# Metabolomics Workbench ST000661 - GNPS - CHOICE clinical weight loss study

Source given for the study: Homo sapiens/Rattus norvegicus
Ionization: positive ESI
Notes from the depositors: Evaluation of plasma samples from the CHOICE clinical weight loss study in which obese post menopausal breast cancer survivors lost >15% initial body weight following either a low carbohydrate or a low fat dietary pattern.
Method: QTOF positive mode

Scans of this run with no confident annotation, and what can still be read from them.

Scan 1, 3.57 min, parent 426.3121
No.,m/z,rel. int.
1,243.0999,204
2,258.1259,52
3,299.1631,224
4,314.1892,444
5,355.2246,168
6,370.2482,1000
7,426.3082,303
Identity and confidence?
Formula candidates: C26H40N3O2+ 0.18.

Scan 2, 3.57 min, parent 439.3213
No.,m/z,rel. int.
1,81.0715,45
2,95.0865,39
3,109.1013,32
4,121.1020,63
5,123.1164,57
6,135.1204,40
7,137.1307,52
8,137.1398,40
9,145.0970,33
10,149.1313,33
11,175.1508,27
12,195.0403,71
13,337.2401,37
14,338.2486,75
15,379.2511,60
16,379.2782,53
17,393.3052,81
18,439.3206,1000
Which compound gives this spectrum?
Ion formula probably C29H43O3+. A better scan would help confirm this.

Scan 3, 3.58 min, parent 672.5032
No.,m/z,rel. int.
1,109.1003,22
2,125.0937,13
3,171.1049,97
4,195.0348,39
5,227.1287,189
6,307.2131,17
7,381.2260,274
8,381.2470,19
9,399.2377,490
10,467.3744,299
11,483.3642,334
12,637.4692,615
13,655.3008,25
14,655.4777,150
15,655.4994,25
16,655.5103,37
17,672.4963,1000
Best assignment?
Losses from the precursor: NH3 to 655.4777, H2O + NH3 to 637.4692.

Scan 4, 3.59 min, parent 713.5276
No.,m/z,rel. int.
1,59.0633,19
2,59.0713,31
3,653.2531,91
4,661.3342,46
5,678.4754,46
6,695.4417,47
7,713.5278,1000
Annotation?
Ion formula probably C39H73N2O9+. This ion alone may not settle the call.

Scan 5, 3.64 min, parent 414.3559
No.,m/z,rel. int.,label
1,69.0730,89,
2,85.1046,99,
3,121.1019,92,C9H13+
4,151.0746,98,C9H11O2+
5,183.1009,105,C10H15O3+
6,232.9817,155,
7,294.0175,96,
8,315.3041,304,C23H39+
9,317.3200,142,C23H41+
10,333.3156,494,C23H41O+
11,335.3335,408,
12,343.3027,155,
13,351.3264,280,C23H43O2+
14,354.0694,90,
15,361.3120,666,C24H41O2+
16,379.3197,647,C24H43O3+
17,397.3318,836,C24H45O4+
18,414.3567,1000,precursor
What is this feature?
Likely formula C24H44O4 ([M+NH4]+, ion C24H48NO4+). A better scan would help confirm this. Confidence 0.85.

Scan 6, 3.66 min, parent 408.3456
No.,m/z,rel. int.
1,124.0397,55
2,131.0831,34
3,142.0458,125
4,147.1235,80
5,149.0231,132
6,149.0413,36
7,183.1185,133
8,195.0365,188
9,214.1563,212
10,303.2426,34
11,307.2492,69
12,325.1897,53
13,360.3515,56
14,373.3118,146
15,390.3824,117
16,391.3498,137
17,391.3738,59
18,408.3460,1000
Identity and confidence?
Ion formula probably C25H46NO3+.

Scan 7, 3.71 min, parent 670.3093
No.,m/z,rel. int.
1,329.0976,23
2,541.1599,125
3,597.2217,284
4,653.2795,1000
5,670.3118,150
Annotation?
No confident match or formula.

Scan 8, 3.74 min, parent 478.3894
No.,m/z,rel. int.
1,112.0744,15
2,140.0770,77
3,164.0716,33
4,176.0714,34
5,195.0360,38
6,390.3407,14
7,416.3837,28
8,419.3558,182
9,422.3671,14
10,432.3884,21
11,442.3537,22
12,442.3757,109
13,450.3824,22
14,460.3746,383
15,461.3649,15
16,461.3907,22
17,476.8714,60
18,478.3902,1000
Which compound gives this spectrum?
Ion formula probably C29H52NO4+. A better scan would help confirm this.

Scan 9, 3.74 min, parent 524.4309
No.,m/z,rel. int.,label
1,136.0763,23,
2,150.0567,19,
3,184.0720,33,
4,400.3564,22,
5,402.3717,26,
6,418.3648,18,
7,428.3522,28,
8,446.3589,52,
9,464.3733,407,C28H50NO4+
10,488.4076,64,
11,506.4198,719,C31H56NO4+
12,524.4303,1000,precursor
Annotation?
Ion formula probably C31H58NO5+. Confidence 0.73.

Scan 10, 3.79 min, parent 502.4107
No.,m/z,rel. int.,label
1,109.1014,41,C8H13+
2,155.1058,92,
3,178.0486,41,
4,195.0362,35,
5,229.1445,293,C12H21O4+
6,239.2361,31,
7,257.2451,34,
8,307.3038,52,
9,308.3163,179,
10,313.2733,489,C19H37O3+
11,347.2882,31,
12,361.2672,54,
13,460.3973,27,
14,467.3747,1000,C28H51O5+
15,484.3676,28,
16,484.4048,28,
17,485.3366,28,
18,502.4058,396,precursor
What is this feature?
Ion formula probably C28H56NO6+.

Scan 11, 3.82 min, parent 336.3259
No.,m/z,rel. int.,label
1,67.0574,41,
2,69.0719,39,
3,81.0711,48,
4,83.0874,42,
5,95.0859,55,C7H11+
6,97.1040,28,
7,109.1026,54,
8,121.1033,31,
9,123.1186,36,
10,135.1158,32,
11,147.1177,43,C11H15+
12,149.1326,37,C11H17+
13,175.1471,35,
14,219.2129,40,
15,240.2316,42,C15H30NO+
16,301.2895,144,C22H37+
17,319.2988,524,C22H39O+
18,336.3274,1000,precursor
Annotation?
Composition C22H42NO+; not identified further. A better scan would help confirm this. Confidence 0.93.

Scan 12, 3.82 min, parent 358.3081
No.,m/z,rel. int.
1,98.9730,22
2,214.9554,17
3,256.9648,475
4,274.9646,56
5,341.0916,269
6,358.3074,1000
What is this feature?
Ion formula probably C22H41NNaO+. This ion alone may not settle the call.

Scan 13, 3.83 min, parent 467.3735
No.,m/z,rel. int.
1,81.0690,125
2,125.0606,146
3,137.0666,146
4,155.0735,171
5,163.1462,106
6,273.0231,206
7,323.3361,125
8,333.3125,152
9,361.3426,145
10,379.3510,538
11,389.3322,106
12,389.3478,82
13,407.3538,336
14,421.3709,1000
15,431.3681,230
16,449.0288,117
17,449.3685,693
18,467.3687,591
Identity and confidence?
Losses from the precursor: C2H4O2 to 407.3538. Fragments with one fitting formula: 125.0606 C7H9O2+.

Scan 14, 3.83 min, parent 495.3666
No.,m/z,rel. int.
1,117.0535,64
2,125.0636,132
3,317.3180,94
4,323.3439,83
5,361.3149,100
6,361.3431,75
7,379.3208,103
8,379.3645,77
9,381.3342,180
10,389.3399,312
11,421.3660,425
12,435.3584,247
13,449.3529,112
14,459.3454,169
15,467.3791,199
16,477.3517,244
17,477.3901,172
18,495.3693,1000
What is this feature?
Ion formula probably C29H51O6+. This ion alone may not settle the call.

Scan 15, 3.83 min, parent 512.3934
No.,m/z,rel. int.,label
1,125.0599,103,C7H9O2+
2,315.3061,86,C23H39+
3,323.3321,167,C22H43O+
4,333.3157,138,C23H41O+
5,335.3297,139,C23H43O+
6,363.3253,103,C24H43O2+
7,379.3556,555,C25H47O2+
8,389.3403,194,C26H45O2+
9,407.3516,176,C26H47O3+
10,417.3365,97,C27H45O3+
11,421.3649,860,
12,431.3530,222,C28H47O3+
13,433.3687,108,C28H49O3+
14,449.3630,476,C28H49O4+
15,467.3708,560,
16,477.3585,365,C29H49O5+
17,495.3677,618,C29H51O6+
18,512.3936,1000,precursor
Identity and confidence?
Likely formula C29H50O6 ([M+NH4]+, ion C29H54NO6+). Confidence 0.87.

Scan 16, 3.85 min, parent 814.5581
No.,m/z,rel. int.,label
1,184.0728,139,C5H15NO4P+
2,339.2903,6,C21H39O3+
3,517.3831,9,C32H54O3P+
4,655.4858,12,C41H68O4P+
5,673.5046,29,
6,673.5248,6,
7,674.4393,6,C35H65NO9P+
8,714.4622,11,
9,726.4639,5,
10,778.5009,15,
11,778.5163,7,
12,780.5670,6,
13,796.5477,123,C44H79NO9P+
14,811.9844,8,
15,814.5576,1000,precursor
Which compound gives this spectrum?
Ion formula probably C44H81NO10P+. Confidence 0.83.

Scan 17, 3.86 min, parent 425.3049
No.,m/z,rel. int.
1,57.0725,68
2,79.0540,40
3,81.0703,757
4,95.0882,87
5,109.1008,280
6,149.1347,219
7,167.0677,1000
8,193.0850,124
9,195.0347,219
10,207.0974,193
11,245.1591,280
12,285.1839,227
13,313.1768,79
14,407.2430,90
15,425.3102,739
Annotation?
Fragments with one fitting formula: 109.1008 C8H13+, 81.0703 C6H9+.

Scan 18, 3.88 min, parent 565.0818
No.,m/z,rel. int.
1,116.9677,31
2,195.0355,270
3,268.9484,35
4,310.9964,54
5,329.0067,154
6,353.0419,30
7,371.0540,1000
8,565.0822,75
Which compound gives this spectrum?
Formula candidates: C16H27N2O16P2+ 0.24.

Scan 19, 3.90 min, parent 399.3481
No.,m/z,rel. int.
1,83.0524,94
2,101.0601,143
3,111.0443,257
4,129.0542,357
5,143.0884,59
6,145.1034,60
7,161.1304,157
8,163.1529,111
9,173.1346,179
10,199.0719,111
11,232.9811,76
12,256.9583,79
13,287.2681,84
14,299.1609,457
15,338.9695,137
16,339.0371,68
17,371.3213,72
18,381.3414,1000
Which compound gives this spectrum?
Fragments with one fitting formula: 111.0443 C6H7O2+, 101.0601 C5H9O2+.

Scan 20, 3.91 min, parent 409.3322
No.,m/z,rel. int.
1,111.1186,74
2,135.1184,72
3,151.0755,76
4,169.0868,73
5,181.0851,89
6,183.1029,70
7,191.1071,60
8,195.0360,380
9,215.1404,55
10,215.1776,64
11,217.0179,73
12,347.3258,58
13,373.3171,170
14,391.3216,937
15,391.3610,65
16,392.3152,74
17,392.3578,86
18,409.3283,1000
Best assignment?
Losses from the precursor: H2O to 391.3216. Fragments with one fitting formula: 169.0868 C9H13O3+.

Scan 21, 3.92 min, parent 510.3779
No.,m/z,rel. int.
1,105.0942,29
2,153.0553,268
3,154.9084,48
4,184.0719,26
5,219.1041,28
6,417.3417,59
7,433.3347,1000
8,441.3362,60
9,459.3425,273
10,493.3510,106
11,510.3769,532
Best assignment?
Losses from the precursor: NH3 to 493.3510. Fragments with one fitting formula: 153.0553 C8H9O3+.

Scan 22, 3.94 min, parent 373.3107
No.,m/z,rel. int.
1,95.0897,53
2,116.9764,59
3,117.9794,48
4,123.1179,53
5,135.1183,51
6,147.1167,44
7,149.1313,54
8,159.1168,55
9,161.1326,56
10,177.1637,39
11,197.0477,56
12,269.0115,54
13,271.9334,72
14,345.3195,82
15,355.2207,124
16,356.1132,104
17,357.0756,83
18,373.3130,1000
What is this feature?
Fragments with one fitting formula: 161.1326 C12H17+, 159.1168 C12H15+, 147.1167 C11H15+.

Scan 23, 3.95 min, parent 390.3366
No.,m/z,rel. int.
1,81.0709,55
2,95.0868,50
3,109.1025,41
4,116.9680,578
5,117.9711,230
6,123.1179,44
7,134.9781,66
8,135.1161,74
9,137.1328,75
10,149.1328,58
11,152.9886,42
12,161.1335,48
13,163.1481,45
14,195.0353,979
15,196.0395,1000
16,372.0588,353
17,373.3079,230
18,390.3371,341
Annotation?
Ion formula probably C25H44NO2+. Some main peaks are unassigned, so the spectrum may be mixed.

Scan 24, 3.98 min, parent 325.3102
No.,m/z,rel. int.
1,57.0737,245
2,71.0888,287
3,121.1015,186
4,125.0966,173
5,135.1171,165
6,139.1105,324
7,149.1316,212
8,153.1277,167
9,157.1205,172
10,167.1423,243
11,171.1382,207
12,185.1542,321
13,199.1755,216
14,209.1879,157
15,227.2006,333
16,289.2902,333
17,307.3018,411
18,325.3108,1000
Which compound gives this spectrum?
Composition C21H41O2+; not identified further.

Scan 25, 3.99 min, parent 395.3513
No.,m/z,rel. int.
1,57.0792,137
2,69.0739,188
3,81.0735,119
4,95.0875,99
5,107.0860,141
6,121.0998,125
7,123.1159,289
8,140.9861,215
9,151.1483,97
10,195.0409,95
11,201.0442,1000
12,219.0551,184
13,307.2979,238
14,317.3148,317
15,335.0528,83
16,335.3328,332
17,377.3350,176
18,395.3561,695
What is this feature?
Fragments with one fitting formula: 151.1483 C11H19+, 107.0860 C8H11+.
